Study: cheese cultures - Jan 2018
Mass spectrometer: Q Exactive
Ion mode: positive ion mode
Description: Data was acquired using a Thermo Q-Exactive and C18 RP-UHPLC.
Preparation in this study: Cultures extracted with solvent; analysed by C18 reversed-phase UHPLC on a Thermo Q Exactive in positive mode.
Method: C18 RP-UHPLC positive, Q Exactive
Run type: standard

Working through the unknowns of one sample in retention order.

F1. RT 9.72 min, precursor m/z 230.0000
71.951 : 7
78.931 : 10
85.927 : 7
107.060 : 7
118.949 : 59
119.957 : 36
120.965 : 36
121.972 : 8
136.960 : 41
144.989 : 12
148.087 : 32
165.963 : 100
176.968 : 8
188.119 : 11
Reads as inorganic or metal-containing ion. (p = 0.80)

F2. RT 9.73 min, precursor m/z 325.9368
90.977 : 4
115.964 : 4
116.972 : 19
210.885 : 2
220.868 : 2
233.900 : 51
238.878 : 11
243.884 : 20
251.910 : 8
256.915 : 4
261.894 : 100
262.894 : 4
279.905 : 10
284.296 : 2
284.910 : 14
Reads as inorganic or metal-containing ion. (p = 0.80)

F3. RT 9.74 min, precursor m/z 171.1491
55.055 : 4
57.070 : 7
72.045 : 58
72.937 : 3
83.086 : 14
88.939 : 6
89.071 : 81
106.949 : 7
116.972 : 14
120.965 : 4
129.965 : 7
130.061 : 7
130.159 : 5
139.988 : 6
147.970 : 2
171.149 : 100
Tentatively 3-Cyclohexyl-1,1-dimethylurea, CN(C)C(=O)NC1CCCCC1 (C9H18N2O, [M+H]+). (p = 0.53).
Candidates for C9H18N2O [M+H]+, with the chance of each: 3-Cyclohexyl-1,1-dimethylurea, CN(C)C(=O)NC1CCCCC1: 0.53 | not listed: 0.47

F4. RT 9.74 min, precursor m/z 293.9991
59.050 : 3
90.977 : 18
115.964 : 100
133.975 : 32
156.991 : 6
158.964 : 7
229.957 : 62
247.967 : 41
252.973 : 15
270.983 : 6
Reads as inorganic or metal-containing ion. (p = 0.80)

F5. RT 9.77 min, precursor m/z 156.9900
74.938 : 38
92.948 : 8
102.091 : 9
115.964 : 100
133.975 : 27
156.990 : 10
Reads as inorganic or metal-containing ion. (p = 0.80)

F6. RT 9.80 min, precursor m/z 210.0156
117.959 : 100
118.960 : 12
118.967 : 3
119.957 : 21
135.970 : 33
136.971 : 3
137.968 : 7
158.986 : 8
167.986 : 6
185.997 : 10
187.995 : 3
Reads as inorganic or metal-containing ion. (p = 0.80)

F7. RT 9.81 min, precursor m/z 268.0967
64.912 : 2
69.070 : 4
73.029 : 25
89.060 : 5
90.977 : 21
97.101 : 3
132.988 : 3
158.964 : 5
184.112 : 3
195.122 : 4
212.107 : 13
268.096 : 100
Fragments: 212.107 C14H14NO+, 184.112 C13H14N+, 73.029 C3H5O2+. Best ion formula, uncertain: C16H14NO3+.

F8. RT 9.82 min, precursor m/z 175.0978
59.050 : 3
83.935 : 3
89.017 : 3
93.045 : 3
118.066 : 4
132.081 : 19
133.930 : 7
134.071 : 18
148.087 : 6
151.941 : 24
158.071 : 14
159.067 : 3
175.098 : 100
Precursor loses NH3 to 158.071, HCN to 148.087. Assigned ions: 158.071 C9H8N3+, 134.071 C7H8N3+. Composition C9H11N4+; not identified further.
